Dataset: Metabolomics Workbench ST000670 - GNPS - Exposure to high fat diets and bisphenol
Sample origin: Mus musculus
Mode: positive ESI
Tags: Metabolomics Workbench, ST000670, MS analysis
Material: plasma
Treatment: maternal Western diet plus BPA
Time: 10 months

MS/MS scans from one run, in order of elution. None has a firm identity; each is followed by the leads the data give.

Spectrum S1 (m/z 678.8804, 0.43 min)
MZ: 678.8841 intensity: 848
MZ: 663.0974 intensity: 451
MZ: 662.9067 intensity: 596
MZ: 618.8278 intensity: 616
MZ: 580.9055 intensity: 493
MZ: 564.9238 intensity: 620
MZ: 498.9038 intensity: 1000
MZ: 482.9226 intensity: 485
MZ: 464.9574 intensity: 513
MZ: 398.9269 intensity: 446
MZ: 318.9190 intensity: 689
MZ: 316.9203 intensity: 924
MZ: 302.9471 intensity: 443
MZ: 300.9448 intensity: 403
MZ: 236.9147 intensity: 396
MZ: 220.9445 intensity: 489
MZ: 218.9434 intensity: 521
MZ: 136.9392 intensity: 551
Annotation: Reads as inorganic or metal-containing ion. This scan alone may not settle the call.

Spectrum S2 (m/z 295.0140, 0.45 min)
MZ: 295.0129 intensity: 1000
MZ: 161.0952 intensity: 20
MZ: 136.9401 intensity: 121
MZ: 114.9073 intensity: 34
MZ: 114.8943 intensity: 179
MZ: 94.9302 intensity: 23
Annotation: Reads as inorganic or metal-containing ion. This scan alone may not settle the call.

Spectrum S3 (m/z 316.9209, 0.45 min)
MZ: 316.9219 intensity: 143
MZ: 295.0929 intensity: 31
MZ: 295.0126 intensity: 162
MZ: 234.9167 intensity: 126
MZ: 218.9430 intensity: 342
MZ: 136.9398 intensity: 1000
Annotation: Likely salt cluster ion: C4H9O8PNaK2+.

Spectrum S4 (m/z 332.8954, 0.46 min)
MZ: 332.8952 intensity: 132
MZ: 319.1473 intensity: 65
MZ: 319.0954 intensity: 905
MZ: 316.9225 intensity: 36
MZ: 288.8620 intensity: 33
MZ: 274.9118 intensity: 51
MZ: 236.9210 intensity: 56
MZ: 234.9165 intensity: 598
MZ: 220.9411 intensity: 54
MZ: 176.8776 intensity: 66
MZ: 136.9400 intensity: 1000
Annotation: Reads as inorganic or metal-containing ion.

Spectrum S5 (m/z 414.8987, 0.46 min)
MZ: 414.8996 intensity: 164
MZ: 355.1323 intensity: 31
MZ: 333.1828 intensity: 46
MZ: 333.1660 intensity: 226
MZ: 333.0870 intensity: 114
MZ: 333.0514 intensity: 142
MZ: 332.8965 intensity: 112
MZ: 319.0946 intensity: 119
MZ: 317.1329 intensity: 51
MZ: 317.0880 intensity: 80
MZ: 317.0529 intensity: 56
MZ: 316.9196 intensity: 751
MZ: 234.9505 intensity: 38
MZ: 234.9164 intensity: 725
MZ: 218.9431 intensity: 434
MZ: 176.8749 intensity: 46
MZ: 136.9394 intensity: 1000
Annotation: Reads as inorganic or metal-containing ion.

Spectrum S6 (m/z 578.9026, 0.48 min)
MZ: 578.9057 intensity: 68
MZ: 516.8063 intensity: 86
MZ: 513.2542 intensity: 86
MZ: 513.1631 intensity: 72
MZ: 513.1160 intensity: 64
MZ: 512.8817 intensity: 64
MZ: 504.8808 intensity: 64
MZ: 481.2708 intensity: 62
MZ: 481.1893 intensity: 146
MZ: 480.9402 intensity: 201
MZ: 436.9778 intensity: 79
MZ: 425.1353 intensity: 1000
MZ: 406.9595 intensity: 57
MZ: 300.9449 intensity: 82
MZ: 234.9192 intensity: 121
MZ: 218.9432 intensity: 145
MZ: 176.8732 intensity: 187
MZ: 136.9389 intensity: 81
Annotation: Reads as inorganic or metal-containing ion. This scan alone may not settle the call.

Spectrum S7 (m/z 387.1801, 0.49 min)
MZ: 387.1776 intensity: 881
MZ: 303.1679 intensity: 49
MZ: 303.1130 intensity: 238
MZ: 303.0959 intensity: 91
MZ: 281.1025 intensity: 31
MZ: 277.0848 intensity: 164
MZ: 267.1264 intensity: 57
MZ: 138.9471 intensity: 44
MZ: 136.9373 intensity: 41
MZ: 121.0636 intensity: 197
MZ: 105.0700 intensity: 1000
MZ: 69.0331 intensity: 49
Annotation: Best ion formula, uncertain: C22H27O6+.
Ranked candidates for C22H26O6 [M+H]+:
Cc1ccc(C2OC3COC(c4ccc(C)cc4)OC3C(C(O)CO)O2)cc1, p=43%
none of these, p=57%
Peak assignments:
387.1776 C22H27O6+ precursor
121.0636 C8H9O+
105.0700 C8H9+
69.0331 C4H5O+

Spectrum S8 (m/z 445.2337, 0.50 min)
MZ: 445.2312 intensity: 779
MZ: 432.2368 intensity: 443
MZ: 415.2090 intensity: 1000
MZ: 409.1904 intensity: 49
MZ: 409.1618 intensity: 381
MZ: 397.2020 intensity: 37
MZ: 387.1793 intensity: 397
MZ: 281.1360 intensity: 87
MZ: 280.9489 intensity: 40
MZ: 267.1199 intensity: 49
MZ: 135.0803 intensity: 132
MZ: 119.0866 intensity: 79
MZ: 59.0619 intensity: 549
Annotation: Ion formula C24H33N2O6+; adduct and structure open. This ion alone may not settle the call.

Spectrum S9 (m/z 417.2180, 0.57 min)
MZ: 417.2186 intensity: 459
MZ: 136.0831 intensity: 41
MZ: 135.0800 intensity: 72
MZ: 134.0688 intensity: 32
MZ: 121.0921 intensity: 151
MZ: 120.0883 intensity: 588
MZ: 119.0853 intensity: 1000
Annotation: Ranked ion formulas (unconfirmed): C26H29N2O3+ (score 0.55, explains 81%). If right, neutral C26H28N2O3, [M+H]+. Under C26H29N2O3+: assigned ions: 135.0800 C9H11O+, 119.0853 C9H11+. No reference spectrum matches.

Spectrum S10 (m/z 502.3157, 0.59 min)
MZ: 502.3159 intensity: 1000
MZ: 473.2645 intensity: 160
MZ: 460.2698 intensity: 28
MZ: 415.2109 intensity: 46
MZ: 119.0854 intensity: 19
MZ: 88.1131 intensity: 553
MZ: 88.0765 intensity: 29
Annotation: Fragments with one fitting formula: 88.1131 C5H14N+, 88.0765 C4H10NO+. Ranked ion formulas (unconfirmed): C29H44NO6+ (score 0.24, explains 78%); C22H49NO9P+ (score 0.13, explains 78%). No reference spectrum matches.

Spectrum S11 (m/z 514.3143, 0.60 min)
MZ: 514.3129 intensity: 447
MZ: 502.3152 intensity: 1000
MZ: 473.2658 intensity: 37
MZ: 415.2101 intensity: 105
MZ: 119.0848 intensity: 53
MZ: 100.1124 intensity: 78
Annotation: Fragments with one fitting formula: 100.1124 C6H14N+. Ranked ion formulas (unconfirmed): C23H49NO9P+ (score 0.30, explains 77%); C30H44NO6+ (score 0.14, explains 77%); C28H45NNaO6+ (score 0.10, explains 77%). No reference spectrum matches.

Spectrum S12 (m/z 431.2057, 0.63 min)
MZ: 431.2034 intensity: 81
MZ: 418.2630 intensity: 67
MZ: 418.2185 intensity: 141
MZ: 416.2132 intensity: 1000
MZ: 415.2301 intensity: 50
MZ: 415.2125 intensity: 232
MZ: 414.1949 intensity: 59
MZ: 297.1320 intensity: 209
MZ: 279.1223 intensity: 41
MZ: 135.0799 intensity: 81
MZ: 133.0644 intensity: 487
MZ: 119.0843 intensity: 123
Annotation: Ion formula C24H31O7+; adduct and structure open. This scan alone may not settle the call. Much of the strong signal is not assigned to this ion.

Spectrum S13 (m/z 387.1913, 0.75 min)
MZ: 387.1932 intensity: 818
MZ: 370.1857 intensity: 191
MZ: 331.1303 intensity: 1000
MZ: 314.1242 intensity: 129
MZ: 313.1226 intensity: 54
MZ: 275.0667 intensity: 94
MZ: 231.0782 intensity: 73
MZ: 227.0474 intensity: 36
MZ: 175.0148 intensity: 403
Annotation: Best ion formula, uncertain: C21H27N2O5+. This ion alone may not settle the call.
Peak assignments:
387.1932 C21H27N2O5+ precursor
331.1303 C17H19N2O5+ (loss of C4H8)
275.0667 C13H11N2O5+ (loss of C8H16)
231.0782 C12H11N2O3+ (loss of C9H16O2)

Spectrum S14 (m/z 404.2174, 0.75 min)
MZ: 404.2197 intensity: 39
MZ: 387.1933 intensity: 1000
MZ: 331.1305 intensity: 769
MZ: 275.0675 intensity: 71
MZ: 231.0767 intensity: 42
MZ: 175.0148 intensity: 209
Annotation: Ranked ion formulas (unconfirmed): C21H30N3O5+ (score 0.68, explains 96%). Under C21H30N3O5+: main product ions: 387.1933 C21H27N2O5+, 331.1305 C17H19N2O5+, 275.0675 C13H11N2O5+, 231.0767 C12H11N2O3+. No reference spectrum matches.

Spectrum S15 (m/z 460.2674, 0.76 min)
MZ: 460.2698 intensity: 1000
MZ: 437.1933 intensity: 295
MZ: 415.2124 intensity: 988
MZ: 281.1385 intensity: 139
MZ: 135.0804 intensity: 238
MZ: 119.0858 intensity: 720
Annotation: Best ion formula, uncertain: C26H38NO6+.
Peak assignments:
460.2698 C26H38NO6+ precursor
415.2124 C24H31O6+ (loss of C2H7N)
281.1385 C15H21O5+ (loss of C11H17NO)
135.0804 C9H11O+
119.0858 C9H11+

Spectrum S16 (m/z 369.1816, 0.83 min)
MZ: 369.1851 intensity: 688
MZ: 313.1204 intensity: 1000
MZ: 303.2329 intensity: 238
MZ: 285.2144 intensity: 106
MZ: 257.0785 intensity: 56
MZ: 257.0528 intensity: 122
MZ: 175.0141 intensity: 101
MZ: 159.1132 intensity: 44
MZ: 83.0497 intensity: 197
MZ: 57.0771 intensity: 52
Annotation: Precursor loses C4H8 to 313.1204. Ranked ion formulas (unconfirmed): C21H25N2O4+ (score 0.41, explains 61%). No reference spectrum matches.

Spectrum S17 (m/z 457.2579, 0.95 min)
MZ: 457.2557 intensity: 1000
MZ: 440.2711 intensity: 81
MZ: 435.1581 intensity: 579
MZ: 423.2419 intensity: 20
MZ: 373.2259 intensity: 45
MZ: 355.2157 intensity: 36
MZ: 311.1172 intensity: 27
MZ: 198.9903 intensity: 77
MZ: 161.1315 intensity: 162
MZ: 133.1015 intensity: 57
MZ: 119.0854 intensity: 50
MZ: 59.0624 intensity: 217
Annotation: Fragments with one fitting formula: 133.1015 C10H13+, 119.0854 C9H11+. Formula: undetermined. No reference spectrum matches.

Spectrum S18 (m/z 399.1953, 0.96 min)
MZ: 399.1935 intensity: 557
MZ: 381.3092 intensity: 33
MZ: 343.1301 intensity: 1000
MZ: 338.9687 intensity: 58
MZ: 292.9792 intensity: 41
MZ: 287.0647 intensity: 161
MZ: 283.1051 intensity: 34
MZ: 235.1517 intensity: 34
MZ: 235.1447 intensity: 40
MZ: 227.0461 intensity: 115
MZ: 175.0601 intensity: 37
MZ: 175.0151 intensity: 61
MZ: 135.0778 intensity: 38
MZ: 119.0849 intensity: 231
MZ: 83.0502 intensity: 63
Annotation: Precursor loses C4H8 to 343.1301. Fragments with one fitting formula: 83.0502 C5H7O+. Formula: undetermined. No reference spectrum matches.

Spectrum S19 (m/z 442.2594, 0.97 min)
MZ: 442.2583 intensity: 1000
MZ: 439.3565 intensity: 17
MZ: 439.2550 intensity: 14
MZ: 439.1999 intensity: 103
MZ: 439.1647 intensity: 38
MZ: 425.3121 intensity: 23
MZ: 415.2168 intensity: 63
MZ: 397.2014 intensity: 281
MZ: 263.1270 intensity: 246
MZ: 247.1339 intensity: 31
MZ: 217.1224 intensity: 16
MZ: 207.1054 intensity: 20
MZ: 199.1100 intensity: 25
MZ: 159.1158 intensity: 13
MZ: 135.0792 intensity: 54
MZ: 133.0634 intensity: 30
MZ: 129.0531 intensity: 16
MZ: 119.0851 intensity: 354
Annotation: Best ion formula, uncertain: C26H36NO5+.
Peak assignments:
442.2583 C26H36NO5+ precursor
397.2014 C24H29O5+ (loss of C2H7N)
263.1270 C15H19O4+ (loss of C11H17NO)
247.1339 C15H19O3+ (loss of C11H17NO2)
217.1224 C14H17O2+
199.1100 C14H15O+
135.0792 C9H11O+
133.0634 C9H9O+
119.0851 C9H11+

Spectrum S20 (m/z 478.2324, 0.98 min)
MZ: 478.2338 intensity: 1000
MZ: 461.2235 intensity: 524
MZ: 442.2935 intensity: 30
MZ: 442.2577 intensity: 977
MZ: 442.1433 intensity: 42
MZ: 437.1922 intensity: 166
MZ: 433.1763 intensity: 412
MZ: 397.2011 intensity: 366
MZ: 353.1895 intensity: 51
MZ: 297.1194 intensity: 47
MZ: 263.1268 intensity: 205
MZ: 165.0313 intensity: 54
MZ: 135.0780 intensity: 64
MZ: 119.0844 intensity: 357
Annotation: Precursor loses HCl to 442.2577, C2H7N to 433.1763. Formula: undetermined. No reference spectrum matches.

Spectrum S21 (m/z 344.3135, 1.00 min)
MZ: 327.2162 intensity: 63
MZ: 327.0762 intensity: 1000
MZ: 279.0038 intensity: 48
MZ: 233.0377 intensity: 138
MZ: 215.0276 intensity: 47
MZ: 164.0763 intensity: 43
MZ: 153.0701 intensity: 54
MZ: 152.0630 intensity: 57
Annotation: Best ion formula, uncertain: C20H42NO3+. This scan alone may not settle the call. Much of the strong signal is not assigned to this ion.

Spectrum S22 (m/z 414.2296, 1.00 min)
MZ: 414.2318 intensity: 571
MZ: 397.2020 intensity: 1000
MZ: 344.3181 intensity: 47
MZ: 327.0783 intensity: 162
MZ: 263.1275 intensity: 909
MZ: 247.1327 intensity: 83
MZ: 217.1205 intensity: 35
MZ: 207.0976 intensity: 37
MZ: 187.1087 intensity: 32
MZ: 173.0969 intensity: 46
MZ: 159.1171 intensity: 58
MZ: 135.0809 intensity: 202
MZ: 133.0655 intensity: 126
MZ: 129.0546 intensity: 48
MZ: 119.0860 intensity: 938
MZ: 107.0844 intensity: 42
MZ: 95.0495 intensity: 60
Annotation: Precursor loses NH3 to 397.2020. Ranked ion formulas (unconfirmed): C24H32NO5+ (score 0.58, explains 84%). If right, neutral C24H28O5, [M+NH4]+. Under C24H32NO5+: fragment formulas: 397.2020 C24H29O5+, 263.1275 C15H19O4+, 247.1327 C15H19O3+, 173.0969 C12H13O+, 159.1171 C12H15+, 135.0809 C9H11O+, 133.0655 C9H9O+, 129.0546 C6H9O3+, 119.0860 C9H11+, 107.0844 C8H11+, 95.0495 C6H7O+. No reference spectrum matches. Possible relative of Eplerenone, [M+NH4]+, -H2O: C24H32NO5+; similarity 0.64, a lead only.

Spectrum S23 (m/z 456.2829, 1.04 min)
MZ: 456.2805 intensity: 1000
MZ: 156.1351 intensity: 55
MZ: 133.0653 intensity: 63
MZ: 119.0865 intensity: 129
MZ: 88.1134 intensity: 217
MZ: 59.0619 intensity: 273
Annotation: Fragments with one fitting formula: 119.0865 C9H11+, 88.1134 C5H14N+. Formula: undetermined. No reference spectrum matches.

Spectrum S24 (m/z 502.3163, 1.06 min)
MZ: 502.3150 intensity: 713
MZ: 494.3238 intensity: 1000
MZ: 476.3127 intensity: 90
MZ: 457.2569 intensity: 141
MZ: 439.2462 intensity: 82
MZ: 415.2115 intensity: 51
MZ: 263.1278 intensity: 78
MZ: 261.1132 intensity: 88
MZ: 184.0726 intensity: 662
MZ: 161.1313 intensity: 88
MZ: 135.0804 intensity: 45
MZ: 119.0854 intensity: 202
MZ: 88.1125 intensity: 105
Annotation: Precursor loses C2H7N to 457.2569. Fragments with one fitting formula: 119.0854 C9H11+, 88.1125 C5H14N+. Formula: undetermined. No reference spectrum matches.

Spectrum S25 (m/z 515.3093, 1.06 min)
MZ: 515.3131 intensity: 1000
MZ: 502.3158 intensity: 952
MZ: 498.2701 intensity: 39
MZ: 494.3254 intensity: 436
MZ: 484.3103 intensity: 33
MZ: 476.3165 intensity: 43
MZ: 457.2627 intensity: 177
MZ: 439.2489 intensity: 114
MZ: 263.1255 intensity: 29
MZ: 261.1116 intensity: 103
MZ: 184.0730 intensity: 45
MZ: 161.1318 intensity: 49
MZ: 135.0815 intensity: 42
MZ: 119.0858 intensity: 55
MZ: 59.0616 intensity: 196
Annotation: Fragments with one fitting formula: 119.0858 C9H11+, 59.0616 C2H7N2+. Formula: undetermined. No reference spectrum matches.
